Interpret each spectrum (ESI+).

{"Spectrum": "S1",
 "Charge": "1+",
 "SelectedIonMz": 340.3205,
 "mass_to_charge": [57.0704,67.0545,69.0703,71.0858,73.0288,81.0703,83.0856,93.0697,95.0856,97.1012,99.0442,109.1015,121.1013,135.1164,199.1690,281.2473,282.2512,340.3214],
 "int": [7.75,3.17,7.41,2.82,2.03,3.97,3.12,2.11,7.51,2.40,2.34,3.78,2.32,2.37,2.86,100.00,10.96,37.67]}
Likely the lipid FA 16:1 ester of choline (C21H42NO2, [M]+). Confidence 0.73. RT = 395 s.
Peak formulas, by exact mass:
- 340.3214 precursor
- 281.2473 C18H33O2+ (loss of C3H9N)
- 95.0856 C7H11+
- 69.0703 C5H9+
- 57.0704 C4H9+

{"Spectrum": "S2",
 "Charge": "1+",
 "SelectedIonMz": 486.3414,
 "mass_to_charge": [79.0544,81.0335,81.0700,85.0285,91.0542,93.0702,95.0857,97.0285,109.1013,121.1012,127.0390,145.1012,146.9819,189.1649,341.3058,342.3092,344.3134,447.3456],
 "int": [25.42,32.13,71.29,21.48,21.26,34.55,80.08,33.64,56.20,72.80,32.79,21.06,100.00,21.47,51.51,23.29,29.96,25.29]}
Ion C26H48NO7+, likely [M+NH4]+ of C26H44O7; structure open. Confidence 0.85. RT = 412 s.
Peak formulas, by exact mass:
- 341.3058 C21H41O3+
- 145.1012 C11H13+
- 127.0390 C6H7O3+
- 121.1012 C9H13+
- 109.1013 C8H13+
- 97.0285 C5H5O2+
- 95.0857 C7H11+
- 93.0702 C7H9+
- 91.0542 C7H7+
- 85.0285 C4H5O2+
- 81.0700 C6H9+
- 81.0335 C5H5O+
- 79.0544 C6H7+

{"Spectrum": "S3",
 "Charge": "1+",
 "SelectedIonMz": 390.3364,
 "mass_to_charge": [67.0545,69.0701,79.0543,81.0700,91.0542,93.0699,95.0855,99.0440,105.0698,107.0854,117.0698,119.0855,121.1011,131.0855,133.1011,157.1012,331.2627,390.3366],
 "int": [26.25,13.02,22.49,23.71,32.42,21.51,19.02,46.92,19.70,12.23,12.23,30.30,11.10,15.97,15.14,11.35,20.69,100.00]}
Likely the lipid FA 20:4 ester of choline (C25H44NO2, [M]+). Confidence 0.72. RT = 402 s.
Peak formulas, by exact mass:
- 390.3366 precursor
- 331.2627 C22H35O2+ (loss of C3H9N)
- 157.1012 C12H13+
- 133.1011 C10H13+
- 131.0855 C10H11+
- 121.1011 C9H13+
- 119.0855 C9H11+
- 117.0698 C9H9+
- 107.0854 C8H11+
- 105.0698 C8H9+
- 99.0440 C5H7O2+
- 95.0855 C7H11+
- 93.0699 C7H9+
- 91.0542 C7H7+
- 81.0700 C6H9+
- 79.0543 C6H7+
- 69.0701 C5H9+
- 67.0545 C5H7+

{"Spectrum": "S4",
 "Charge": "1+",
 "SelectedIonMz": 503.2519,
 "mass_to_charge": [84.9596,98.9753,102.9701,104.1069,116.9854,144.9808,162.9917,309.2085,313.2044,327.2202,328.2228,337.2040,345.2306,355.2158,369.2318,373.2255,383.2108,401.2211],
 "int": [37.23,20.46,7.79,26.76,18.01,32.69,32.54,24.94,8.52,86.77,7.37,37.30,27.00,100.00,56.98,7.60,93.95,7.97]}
Neutral losses: C6H8O6 to 327.2202. Small ions: 104.1069 C5H14NO+. Often a marker: 104.1069 (choline); isomers are possible. RT = 418 s

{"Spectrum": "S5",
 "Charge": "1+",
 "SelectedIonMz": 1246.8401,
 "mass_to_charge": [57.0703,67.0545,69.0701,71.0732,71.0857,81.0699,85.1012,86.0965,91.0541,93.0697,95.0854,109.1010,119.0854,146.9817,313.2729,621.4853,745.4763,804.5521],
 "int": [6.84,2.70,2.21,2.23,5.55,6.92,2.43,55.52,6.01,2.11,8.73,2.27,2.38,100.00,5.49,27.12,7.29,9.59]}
Small ions: 95.0854 C7H11+, 91.0541 C7H7+, 86.0965 C5H12N+, 81.0699 C6H9+, 71.0857 C5H11+, 57.0703 C4H9+. RT = 401 s

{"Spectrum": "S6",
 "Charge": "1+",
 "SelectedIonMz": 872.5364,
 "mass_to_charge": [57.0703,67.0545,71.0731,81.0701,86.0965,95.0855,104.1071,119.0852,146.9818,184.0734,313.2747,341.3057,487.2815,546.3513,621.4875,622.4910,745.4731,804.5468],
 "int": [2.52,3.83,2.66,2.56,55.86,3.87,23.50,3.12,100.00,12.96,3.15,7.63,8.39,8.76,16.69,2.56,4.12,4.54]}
Small ions: 104.1071 C5H14NO+, 86.0965 C5H12N+. Often a marker: 104.1071 (choline); isomers are possible. RT = 406 s

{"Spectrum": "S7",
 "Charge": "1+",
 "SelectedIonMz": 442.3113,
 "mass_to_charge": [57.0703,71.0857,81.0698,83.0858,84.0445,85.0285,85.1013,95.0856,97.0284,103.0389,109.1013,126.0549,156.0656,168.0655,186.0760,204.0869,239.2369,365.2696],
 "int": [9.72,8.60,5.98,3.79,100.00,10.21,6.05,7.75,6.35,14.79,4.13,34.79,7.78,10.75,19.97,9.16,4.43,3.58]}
Small ions: 168.0655 C8H10NO3+, 156.0656 C7H10NO3+, 126.0549 C6H8NO2+, 103.0389 C4H7O3+, 97.0284 C5H5O2+, 95.0856 C7H11+, 85.1013 C6H13+, 85.0285 C4H5O2+, 84.0445 C4H6NO+, 81.0698 C6H9+, 71.0857 C5H11+, 57.0703 C4H9+. Often a marker: 84.0445 (glutamate or glutamine fragment); isomers are possible. RT = 417 s

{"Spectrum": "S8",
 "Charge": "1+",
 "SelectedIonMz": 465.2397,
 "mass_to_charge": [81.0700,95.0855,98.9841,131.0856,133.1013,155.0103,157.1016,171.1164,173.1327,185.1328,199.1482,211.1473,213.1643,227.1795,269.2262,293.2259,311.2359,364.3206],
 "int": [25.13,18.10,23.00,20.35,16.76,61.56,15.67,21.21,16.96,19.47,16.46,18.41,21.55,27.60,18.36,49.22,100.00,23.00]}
Small ions: 173.1327 C13H17+, 171.1164 C13H15+, 157.1016 C12H13+, 133.1013 C10H13+, 131.0856 C10H11+, 95.0855 C7H11+, 81.0700 C6H9+. Tentative formulas, best first: C25H38O6P+, score 0.24. RT = 405 s

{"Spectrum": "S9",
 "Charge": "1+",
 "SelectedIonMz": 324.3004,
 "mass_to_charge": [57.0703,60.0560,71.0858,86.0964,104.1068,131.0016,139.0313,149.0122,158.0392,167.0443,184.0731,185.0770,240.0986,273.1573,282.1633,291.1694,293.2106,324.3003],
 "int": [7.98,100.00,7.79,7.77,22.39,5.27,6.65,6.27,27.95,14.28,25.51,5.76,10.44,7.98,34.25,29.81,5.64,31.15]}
Ion formula probably C19H38N3O+. A better scan would help confirm this. RT = 412 s

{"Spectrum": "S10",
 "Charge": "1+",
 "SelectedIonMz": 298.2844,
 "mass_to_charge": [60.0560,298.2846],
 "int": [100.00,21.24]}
Ion C17H36N3O+, likely [M+H]+ of C17H35N3O; structure open. A better scan would help confirm this. Confidence 0.88. RT = 401 s.
Chance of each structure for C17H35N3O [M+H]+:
- N-(diaminomethylidene)hexadecanamide, CCCCCCCCCCCCCCCC(=O)N=C(N)N 0.11
- not listed 0.89

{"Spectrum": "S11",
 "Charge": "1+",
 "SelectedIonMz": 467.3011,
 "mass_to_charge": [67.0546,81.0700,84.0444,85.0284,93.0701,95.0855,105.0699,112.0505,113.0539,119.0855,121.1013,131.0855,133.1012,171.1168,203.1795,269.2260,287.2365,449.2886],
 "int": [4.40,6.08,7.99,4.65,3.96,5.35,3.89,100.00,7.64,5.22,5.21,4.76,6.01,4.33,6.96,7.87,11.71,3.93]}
Tentative formulas, best first: C27H39N4O3+, score 0.69. If right, neutral C27H38N4O3, [M+H]+. Assuming C27H39N4O3+: peaks explained: 287.2365 C20H31O+, 269.2260 C20H29+, 203.1795 C15H23+, 171.1168 C13H15+, 133.1012 C10H13+, 131.0855 C10H11+, 121.1013 C9H13+, 119.0855 C9H11+, 112.0505 C4H6N3O+, 95.0855 C7H11+, 85.0284 C4H5O2+, 84.0444 C4H6NO+, 81.0700 C6H9+, 67.0546 C5H7+. RT = 400 s

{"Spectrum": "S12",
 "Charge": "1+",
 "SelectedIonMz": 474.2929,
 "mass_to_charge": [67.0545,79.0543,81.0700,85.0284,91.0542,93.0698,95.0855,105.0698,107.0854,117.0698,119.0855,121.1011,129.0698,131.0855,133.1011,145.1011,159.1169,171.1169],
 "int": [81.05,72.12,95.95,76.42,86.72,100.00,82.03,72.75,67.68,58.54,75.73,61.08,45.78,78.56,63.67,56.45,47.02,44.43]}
Ion formula probably C22H46NNaO6P+. A better scan would help confirm this. Confidence 0.60. RT = 395 s.
Peak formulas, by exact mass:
- 171.1169 C13H15+
- 159.1169 C12H15+
- 145.1011 C11H13+
- 133.1011 C10H13+
- 131.0855 C10H11+
- 129.0698 C10H9+
- 121.1011 C9H13+
- 119.0855 C9H11+
- 117.0698 C9H9+
- 107.0854 C8H11+
- 105.0698 C8H9+
- 95.0855 C7H11+
- 93.0698 C7H9+
- 91.0542 C7H7+
- 85.0284 C4H5O2+
- 81.0700 C6H9+
- 79.0543 C6H7+
- 67.0545 C5H7+

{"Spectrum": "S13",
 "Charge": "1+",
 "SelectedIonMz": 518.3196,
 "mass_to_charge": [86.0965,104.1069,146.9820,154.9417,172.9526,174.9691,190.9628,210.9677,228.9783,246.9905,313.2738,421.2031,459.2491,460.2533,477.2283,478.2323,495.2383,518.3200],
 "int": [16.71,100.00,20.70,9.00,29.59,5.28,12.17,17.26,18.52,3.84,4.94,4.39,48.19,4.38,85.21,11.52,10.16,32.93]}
A weak lead: LPC 16:0, C24H50NO7P, [M+Na]+. Confidence 0.57. RT = 411 s.
Peak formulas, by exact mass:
- 518.3200 precursor
- 459.2491 C21H41NaO7P+ (loss of C3H9N)
- 313.2738 C19H37O3+
- 146.9820 C2H5NaO4P+
- 104.1069 C5H14NO+
- 86.0965 C5H12N+

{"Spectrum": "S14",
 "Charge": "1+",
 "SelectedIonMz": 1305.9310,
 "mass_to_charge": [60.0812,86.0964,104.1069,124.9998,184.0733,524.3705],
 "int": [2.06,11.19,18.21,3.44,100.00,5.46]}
Small ions: 104.1069 C5H14NO+, 86.0964 C5H12N+. Often a marker: 104.1069 (choline); isomers are possible. RT = 413 s

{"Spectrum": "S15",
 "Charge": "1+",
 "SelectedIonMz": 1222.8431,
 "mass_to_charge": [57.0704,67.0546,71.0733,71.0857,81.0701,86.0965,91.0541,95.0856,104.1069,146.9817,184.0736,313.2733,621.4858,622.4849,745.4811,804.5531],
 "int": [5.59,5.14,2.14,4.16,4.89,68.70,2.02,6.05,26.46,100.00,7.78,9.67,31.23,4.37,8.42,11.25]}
Small ions: 104.1069 C5H14NO+, 95.0856 C7H11+, 86.0965 C5H12N+, 67.0546 C5H7+, 57.0704 C4H9+. Often a marker: 104.1069 (choline); isomers are possible. RT = 412 s
